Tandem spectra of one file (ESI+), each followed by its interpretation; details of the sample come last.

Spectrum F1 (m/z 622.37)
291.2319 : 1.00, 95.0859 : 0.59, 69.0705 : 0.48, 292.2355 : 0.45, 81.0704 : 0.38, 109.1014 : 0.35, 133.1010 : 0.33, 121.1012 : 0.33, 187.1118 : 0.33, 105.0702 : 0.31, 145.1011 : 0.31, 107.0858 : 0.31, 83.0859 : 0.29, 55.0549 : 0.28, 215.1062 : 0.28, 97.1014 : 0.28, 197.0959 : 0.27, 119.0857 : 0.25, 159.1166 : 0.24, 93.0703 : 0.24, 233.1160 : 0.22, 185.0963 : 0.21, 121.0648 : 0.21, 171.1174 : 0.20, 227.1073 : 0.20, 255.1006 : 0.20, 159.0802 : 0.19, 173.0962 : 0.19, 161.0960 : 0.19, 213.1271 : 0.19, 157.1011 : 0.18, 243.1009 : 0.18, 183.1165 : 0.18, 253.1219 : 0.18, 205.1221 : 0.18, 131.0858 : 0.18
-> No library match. Formula: undetermined. Small ions: 171.1174 C13H15+, 159.1166 C12H15+, 157.1011 C12H13+, 145.1011 C11H13+, 133.1010 C10H13+, 131.0858 C10H11+, 121.0648 C8H9O+, 119.0857 C9H11+, 109.1014 C8H13+, 107.0858 C8H11+, 105.0702 C8H9+, 97.1014 C7H13+, 95.0859 C7H11+, 93.0703 C7H9+, 83.0859 C6H11+, 81.0704 C6H9+, 69.0705 C5H9+, 55.0549 C4H7+. Retention 394 s.

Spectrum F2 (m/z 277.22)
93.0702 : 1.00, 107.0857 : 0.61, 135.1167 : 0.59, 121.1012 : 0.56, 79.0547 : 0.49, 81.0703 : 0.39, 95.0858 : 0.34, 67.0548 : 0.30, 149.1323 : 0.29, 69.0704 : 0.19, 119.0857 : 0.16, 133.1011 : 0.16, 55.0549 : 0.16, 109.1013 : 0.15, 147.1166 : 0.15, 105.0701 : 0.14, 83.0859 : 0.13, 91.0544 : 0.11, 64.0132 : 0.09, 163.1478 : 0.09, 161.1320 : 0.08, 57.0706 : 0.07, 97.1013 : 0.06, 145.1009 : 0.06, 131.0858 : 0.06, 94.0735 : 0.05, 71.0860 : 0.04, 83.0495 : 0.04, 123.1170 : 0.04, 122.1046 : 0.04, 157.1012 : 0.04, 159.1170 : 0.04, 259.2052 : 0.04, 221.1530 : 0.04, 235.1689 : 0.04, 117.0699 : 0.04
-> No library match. Formula: undetermined. Small ions: 69.0704 C5H9+, 67.0548 C5H7+, 57.0706 C4H9+, 55.0549 C4H7+. Retention 379 s.

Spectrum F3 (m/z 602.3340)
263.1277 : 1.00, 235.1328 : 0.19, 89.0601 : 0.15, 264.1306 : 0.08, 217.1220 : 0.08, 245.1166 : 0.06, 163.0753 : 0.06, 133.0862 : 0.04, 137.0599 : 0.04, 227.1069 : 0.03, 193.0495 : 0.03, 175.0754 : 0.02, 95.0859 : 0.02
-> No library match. Formula: undetermined. Small ions: 89.0601 C4H9O2+. Retention 398 s.

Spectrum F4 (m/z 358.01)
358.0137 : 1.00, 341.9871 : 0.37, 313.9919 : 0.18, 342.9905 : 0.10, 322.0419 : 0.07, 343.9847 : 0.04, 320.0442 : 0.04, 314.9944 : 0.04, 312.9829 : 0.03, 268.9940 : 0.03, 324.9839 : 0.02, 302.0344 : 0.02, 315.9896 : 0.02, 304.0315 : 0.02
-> Reads as inorganic or metal-containing ion. This scan alone may not settle the call. Retention 381 s.

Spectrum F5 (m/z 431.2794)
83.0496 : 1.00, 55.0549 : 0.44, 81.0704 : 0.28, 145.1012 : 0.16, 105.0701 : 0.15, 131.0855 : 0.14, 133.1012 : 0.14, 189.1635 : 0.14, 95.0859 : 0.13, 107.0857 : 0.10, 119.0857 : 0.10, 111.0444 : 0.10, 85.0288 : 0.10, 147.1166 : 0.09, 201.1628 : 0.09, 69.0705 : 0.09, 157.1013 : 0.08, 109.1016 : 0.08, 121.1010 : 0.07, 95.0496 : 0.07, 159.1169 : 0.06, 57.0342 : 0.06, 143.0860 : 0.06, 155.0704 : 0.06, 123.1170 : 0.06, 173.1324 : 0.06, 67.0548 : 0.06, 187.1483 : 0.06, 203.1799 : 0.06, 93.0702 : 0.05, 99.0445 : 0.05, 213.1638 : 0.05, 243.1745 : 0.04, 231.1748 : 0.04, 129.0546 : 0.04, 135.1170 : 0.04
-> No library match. Formula: undetermined. Small ions: 173.1324 C13H17+, 159.1169 C12H15+, 157.1013 C12H13+, 155.0704 C8H11O3+, 147.1166 C11H15+, 145.1012 C11H13+, 143.0860 C11H11+, 133.1012 C10H13+, 131.0855 C10H11+, 123.1170 C9H15+, 119.0857 C9H11+, 111.0444 C6H7O2+, 109.1016 C8H13+, 107.0857 C8H11+, 105.0701 C8H9+, 95.0859 C7H11+, 95.0496 C6H7O+, 93.0702 C7H9+, 85.0288 C4H5O2+, 83.0496 C5H7O+, 81.0704 C6H9+, 69.0705 C5H9+, 67.0548 C5H7+, 57.0342 C3H5O+, 55.0549 C4H7+. Retention 383 s.

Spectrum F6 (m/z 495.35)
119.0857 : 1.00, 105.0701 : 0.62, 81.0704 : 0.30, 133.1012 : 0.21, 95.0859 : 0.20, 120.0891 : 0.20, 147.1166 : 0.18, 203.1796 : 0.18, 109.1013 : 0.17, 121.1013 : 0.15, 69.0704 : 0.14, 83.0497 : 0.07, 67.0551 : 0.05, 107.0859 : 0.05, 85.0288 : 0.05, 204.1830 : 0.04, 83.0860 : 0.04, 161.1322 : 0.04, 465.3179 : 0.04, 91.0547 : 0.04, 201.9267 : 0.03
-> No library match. Formula: undetermined. Small ions: 147.1166 C11H15+, 133.1012 C10H13+, 119.0857 C9H11+, 109.1013 C8H13+, 105.0701 C8H9+, 95.0859 C7H11+, 83.0497 C5H7O+, 81.0704 C6H9+, 69.0704 C5H9+. Retention 390 s.

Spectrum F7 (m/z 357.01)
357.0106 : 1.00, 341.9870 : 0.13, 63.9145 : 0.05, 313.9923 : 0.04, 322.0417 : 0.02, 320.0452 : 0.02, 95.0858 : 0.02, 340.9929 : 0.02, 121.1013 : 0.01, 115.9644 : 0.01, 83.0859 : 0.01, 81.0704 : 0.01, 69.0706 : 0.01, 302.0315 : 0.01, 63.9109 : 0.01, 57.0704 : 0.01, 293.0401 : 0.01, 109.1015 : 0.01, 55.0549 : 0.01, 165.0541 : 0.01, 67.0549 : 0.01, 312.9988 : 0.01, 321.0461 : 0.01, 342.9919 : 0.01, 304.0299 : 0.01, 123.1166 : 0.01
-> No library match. Formula: undetermined. Small ions: 95.0858 C7H11+, 83.0859 C6H11+, 81.0704 C6H9+, 69.0706 C5H9+, 57.0704 C4H9+. Retention 388 s.

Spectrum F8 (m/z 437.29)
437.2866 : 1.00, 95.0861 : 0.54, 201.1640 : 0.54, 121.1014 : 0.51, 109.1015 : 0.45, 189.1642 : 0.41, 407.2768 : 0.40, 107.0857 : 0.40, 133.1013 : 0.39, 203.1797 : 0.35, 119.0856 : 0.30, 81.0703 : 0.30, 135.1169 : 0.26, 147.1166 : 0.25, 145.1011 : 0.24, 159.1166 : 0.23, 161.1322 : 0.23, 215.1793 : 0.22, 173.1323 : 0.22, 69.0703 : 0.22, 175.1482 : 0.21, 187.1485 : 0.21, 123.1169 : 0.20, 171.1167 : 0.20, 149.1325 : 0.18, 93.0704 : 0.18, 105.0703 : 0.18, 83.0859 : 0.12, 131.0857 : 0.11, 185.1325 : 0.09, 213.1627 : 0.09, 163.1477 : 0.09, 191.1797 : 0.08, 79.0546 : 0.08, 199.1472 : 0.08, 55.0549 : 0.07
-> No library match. Formula: undetermined. Small ions: 173.1323 C13H17+, 171.1167 C13H15+, 163.1477 C12H19+, 161.1322 C12H17+, 159.1166 C12H15+, 149.1325 C11H17+, 147.1166 C11H15+, 145.1011 C11H13+, 135.1169 C10H15+, 133.1013 C10H13+, 131.0857 C10H11+, 123.1169 C9H15+, 119.0856 C9H11+, 109.1015 C8H13+, 107.0857 C8H11+, 105.0703 C8H9+, 95.0861 C7H11+, 93.0704 C7H9+, 83.0859 C6H11+, 81.0703 C6H9+, 79.0546 C6H7+, 69.0703 C5H9+, 55.0549 C4H7+. Retention 382 s.

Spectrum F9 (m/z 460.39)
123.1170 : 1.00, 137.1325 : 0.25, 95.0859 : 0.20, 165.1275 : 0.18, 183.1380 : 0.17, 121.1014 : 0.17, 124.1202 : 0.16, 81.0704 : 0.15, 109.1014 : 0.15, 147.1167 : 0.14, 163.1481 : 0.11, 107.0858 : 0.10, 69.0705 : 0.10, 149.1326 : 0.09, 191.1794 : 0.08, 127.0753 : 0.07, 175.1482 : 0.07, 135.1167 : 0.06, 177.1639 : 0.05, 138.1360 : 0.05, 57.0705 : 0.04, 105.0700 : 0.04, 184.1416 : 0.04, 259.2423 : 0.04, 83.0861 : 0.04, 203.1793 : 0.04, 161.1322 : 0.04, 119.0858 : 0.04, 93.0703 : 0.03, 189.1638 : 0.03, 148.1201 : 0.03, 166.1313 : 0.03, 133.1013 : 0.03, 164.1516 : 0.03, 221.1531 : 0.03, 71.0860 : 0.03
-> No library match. Formula: undetermined. Small ions: 165.1275 C11H17O+, 163.1481 C12H19+, 149.1326 C11H17+, 147.1167 C11H15+, 137.1325 C10H17+, 135.1167 C10H15+, 127.0753 C7H11O2+, 123.1170 C9H15+, 109.1014 C8H13+, 107.0858 C8H11+, 95.0859 C7H11+, 81.0704 C6H9+, 69.0705 C5H9+. Retention 390 s.

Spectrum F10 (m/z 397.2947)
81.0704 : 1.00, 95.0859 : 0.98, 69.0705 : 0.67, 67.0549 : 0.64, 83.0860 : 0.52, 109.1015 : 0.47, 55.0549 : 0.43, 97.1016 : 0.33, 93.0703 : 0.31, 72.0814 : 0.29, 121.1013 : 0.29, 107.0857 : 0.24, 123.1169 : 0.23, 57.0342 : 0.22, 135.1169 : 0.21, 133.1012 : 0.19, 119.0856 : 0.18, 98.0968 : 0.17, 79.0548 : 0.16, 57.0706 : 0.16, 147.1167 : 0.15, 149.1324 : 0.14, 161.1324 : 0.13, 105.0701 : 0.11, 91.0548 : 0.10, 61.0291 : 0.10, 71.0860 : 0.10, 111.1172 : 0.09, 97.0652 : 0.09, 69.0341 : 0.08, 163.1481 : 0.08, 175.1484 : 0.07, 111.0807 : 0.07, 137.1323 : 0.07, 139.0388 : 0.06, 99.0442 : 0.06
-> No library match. Formula: undetermined. Small ions: 163.1481 C12H19+, 161.1324 C12H17+, 149.1324 C11H17+, 147.1167 C11H15+, 137.1323 C10H17+, 135.1169 C10H15+, 133.1012 C10H13+, 123.1169 C9H15+, 119.0856 C9H11+, 111.1172 C8H15+, 111.0807 C7H11O+, 109.1015 C8H13+, 107.0857 C8H11+, 105.0701 C8H9+, 99.0442 C5H7O2+, 98.0968 C6H12N+, 97.1016 C7H13+, 97.0652 C6H9O+, 95.0859 C7H11+, 93.0703 C7H9+, 91.0548 C7H7+, 83.0860 C6H11+, 81.0704 C6H9+, 79.0548 C6H7+, 72.0814 C4H10N+, 71.0860 C5H11+, 69.0705 C5H9+, 69.0341 C4H5O+, 67.0549 C5H7+, 61.0291 C2H5O2+, 57.0706 C4H9+, 57.0342 C3H5O+, 55.0549 C4H7+. Retention 386 s.

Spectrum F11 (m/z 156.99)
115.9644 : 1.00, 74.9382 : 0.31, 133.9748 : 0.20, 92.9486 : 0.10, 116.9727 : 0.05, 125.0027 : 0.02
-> Reads as inorganic or metal-containing ion. Retention 397 s.

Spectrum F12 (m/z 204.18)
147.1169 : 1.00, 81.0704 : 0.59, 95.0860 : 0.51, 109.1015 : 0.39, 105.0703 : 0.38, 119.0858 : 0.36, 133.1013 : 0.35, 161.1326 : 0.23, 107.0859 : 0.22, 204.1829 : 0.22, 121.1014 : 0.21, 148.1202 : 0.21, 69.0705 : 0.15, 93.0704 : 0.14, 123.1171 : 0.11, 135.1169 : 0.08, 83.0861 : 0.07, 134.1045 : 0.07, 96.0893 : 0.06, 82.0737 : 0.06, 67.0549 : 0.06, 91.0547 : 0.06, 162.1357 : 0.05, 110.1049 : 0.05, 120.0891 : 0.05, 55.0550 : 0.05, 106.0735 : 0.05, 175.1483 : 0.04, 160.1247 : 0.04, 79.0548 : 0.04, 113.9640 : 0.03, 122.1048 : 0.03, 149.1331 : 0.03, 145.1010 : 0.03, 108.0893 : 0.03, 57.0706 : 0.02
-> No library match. Formula: undetermined. Retention 393 s.

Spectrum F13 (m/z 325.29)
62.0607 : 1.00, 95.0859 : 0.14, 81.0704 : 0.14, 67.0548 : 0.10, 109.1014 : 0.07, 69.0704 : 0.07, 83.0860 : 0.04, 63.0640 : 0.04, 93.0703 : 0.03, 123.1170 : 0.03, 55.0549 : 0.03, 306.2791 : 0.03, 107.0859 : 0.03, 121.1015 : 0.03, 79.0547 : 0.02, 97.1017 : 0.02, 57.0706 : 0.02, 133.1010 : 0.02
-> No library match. Formula: undetermined. Small ions: 109.1014 C8H13+, 95.0859 C7H11+, 81.0704 C6H9+, 69.0704 C5H9+, 67.0548 C5H7+, 62.0607 C2H8NO+. Retention 391 s.

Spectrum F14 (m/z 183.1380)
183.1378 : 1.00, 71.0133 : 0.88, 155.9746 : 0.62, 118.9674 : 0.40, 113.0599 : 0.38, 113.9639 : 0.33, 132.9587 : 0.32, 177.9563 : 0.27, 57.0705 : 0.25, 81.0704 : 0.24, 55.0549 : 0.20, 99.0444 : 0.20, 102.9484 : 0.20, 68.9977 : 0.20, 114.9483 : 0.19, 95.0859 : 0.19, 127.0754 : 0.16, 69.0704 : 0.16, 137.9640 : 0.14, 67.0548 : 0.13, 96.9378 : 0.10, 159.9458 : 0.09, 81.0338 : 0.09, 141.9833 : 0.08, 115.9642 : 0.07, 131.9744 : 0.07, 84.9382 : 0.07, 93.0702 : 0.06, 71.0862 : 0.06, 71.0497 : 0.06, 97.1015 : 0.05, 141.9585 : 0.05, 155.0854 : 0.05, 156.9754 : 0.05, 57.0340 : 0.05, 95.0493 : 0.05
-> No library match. Formula: undetermined. Small ions: 127.0754 C7H11O2+, 113.0599 C6H9O2+, 99.0444 C5H7O2+, 97.1015 C7H13+, 95.0859 C7H11+, 95.0493 C6H7O+, 93.0702 C7H9+, 81.0704 C6H9+, 81.0338 C5H5O+, 71.0862 C5H11+, 71.0497 C4H7O+, 71.0133 C3H3O2+, 69.0704 C5H9+, 67.0548 C5H7+, 57.0705 C4H9+, 57.0340 C3H5O+, 55.0549 C4H7+. Retention 377 s.

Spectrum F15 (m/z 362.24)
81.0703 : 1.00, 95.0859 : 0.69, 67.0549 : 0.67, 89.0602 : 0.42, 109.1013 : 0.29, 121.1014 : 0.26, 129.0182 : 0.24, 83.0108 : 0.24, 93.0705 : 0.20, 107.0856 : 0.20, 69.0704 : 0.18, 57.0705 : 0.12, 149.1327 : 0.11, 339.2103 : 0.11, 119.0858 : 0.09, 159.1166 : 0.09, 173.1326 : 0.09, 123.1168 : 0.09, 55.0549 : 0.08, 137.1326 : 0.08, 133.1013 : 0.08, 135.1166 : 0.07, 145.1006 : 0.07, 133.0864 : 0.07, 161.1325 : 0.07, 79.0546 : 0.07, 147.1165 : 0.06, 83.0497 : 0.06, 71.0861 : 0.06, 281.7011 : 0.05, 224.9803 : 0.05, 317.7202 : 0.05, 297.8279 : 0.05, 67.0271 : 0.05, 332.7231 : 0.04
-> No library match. Formula: undetermined. Small ions: 161.1325 C12H17+, 159.1166 C12H15+, 149.1327 C11H17+, 147.1165 C11H15+, 137.1326 C10H17+, 135.1166 C10H15+, 133.1013 C10H13+, 133.0864 C6H13O3+, 123.1168 C9H15+, 119.0858 C9H11+, 109.1013 C8H13+, 107.0856 C8H11+, 95.0859 C7H11+, 93.0705 C7H9+, 89.0602 C4H9O2+, 83.0497 C5H7O+, 81.0703 C6H9+, 79.0546 C6H7+, 71.0861 C5H11+, 69.0704 C5H9+, 67.0549 C5H7+, 57.0705 C4H9+, 55.0549 C4H7+. Retention 396 s.

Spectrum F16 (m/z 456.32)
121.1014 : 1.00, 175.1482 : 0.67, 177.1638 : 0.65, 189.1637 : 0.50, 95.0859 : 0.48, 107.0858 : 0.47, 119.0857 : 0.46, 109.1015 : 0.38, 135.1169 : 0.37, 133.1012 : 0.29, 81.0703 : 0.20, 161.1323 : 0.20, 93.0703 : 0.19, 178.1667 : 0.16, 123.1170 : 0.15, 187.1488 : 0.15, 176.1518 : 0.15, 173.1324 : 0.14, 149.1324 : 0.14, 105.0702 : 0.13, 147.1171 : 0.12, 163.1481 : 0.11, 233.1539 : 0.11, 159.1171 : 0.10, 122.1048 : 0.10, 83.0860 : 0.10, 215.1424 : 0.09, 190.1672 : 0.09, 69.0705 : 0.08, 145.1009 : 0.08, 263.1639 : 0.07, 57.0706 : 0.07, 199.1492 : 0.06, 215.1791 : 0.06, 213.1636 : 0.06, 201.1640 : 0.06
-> The ion is C29H43O4+. The selected precursor is its M+1 isotope peak. Retention 377 s.

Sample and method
Species: Euphorbiaceae
Instrument: Q-Exactive Plus
Preparation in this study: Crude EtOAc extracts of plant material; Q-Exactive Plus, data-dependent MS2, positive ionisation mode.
Method: Q-Exactive Plus, ddMS2, positive mode
Material: plant crude extract
Setting: New Caledonia
Extract: ethyl acetate
Dataset: New Caledonian Euphorbiaceae part1
